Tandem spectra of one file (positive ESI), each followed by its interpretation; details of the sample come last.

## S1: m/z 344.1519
95.0854:4[C7H11+] 107.0856:4[C8H11+] 109.1012:6[C8H13+] 126.0220:10[C2H8NO3S+] 135.0805:33[C9H11O+] 137.0962:4[C9H13O+] 159.1167:5[C12H15+ (C4H11NO5S lost)] 163.0752:7[C10H11O2+ (C6H15NO3S lost)] 175.1115:5[C12H15O+ (C4H11NO4S lost)] 177.1274:100[C12H17O+ (C4H9NO4S lost)] 178.1307:14 191.1431:33[C13H19O+ (C3H7NO4S lost)] 192.1467:5 193.1590:7[C13H21O+ (C3H5NO4S lost)] 219.1379:23[C14H19O2+ (C2H7NO3S lost)] 221.1536:8[C14H21O2+ (C2H5NO3S lost)] 344.1523:32[precursor]
Call: Likely formula C16H25NO5S ([M+H]+, ion C16H26NO5S+). Eluted at 3.2 min.

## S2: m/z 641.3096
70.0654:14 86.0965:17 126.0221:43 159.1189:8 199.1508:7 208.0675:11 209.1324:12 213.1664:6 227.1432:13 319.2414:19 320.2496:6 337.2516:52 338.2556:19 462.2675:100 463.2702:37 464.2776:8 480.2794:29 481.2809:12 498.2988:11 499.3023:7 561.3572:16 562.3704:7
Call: Fragments with one fitting formula: 86.0965 C5H12N+, 70.0654 C4H8N+. Commonly read as 86.0965 (leucine or isoleucine immonium), though other structures fit. Eluted at 3.2 min.

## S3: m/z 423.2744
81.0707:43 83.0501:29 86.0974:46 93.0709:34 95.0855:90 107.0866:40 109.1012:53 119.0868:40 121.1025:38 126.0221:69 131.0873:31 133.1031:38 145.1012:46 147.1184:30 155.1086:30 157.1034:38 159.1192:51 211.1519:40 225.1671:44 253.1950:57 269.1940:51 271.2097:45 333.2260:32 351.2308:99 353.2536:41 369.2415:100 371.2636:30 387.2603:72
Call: Losses from the precursor: 3 H2O to 369.2415. Fragments with one fitting formula: 145.1012 C11H13+, 119.0868 C9H11+, 109.1012 C8H13+, 107.0866 C8H11+, 95.0855 C7H11+, 93.0709 C7H9+, 86.0974 C5H12N+, 83.0501 C5H7O+, 81.0707 C6H9+. Commonly read as 86.0974 (leucine or isoleucine immonium), though other structures fit. Eluted at 3.2 min.

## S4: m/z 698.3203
180.1019:15[C10H14NO2+] 225.1385:12 257.1681:4[C13H25N2OS+] 271.1435:6 283.1432:27 284.1500:16 285.1578:6 287.1094:4[C17H19O2S+] 299.1430:5 301.1537:23 302.1577:5 303.1689:8 325.1539:16 326.1585:5 390.1474:5 408.1590:11[C19H26N3O5S+] 410.1724:5 450.1693:100 451.1730:39 452.1708:8 573.2366:15[C28H37N4O7S+ (C7H11NO lost)] 574.2429:9 575.2496:4 698.3199:20[precursor]
Call: Likely formula C35H47N5O8S ([M+H]+, ion C35H48N5O8S+). Class: Tetrapyrroles and derivatives. Eluted at 3.2 min.

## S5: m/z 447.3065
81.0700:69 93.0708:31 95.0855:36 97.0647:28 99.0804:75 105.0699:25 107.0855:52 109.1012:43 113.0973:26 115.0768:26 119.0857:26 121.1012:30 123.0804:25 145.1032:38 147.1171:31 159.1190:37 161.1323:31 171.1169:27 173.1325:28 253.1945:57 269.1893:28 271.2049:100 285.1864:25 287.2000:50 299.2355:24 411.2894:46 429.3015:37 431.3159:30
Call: Fragments with one fitting formula: 173.1325 C13H17+, 171.1169 C13H15+, 161.1323 C12H17+, 147.1171 C11H15+, 121.1012 C9H13+, 119.0857 C9H11+, 113.0973 C7H13O+, 109.1012 C8H13+, 107.0855 C8H11+, 105.0699 C8H9+, 95.0855 C7H11+, 93.0708 C7H9+, 81.0700 C6H9+. Eluted at 3.2 min.

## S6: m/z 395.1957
81.0701:6[C6H9+] 86.0963:7[C5H12N+] 93.0698:5[C7H9+] 95.0855:6[C7H11+] 109.1012:5[C8H13+] 120.0811:7[C8H10N+] 124.0759:14[C7H10NO+] 126.0222:14 137.0600:9[C8H9O2+] 198.0945:5 212.1100:4 226.1226:10[C15H16NO+ (C8H11NO3 lost)] 270.1160:5 271.1197:100[C16H17NO3+•] 272.1267:77[C16H18NO3+ (C7H9NO lost)] 273.1308:12 395.1966:37[precursor]
Call: Best ion formula, uncertain: C23H27N2O4+. Eluted at 3.2 min.

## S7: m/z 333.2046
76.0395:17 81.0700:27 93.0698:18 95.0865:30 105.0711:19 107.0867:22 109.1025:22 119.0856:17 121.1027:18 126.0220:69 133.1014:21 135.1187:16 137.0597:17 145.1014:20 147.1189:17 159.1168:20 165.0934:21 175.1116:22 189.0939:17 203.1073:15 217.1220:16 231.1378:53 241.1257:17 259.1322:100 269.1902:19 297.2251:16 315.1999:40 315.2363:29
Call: Likely formula C20H28O4 ([M+H]+, ion C20H29O4+). Eluted at 3.3 min.

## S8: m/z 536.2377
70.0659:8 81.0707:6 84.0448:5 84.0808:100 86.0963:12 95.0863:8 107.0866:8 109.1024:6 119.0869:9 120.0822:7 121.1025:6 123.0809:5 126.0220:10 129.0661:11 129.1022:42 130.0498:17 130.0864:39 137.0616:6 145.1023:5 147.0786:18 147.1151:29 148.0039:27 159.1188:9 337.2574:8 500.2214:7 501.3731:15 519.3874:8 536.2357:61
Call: Fragments with one fitting formula: 130.0498 C5H8NO3+, 109.1024 C8H13+, 107.0866 C8H11+, 95.0863 C7H11+, 86.0963 C5H12N+, 84.0808 C5H10N+, 81.0707 C6H9+, 70.0659 C4H8N+. Commonly read as 84.0808 (lysine or pipecolate immonium), though other structures fit. Eluted at 3.3 min.

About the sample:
Species: Mus musculus
MS platform: Q-Exactive
Preparation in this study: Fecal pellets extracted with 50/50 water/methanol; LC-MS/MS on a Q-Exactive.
Sample: setting: On counter; dose: 4 weeks; latitude and longitude as deposited: 32.84 N, 117.26 W; medium: high-fat diet; material: feces; extract: 50/50 water/methanol; cage: 11; genotype: LDLR knockout; treatment: room air control; time: collection 7
Data set: Mouse Fecal Metabolites
